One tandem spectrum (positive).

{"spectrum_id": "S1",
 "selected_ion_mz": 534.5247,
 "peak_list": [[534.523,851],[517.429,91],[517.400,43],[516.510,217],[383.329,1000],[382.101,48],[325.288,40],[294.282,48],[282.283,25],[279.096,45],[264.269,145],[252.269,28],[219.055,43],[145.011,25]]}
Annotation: Best ion formula, uncertain: C35H68NO2+. Observed at 8.6 min.

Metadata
Sample origin: Mus musculus
Sample metadata: time: 10 months; treatment: maternal Mediterranean diet plus BPA; material: plasma
Study: Metabolomics Workbench ST000670 - GNPS - Exposure to high fat diets and bisphenol
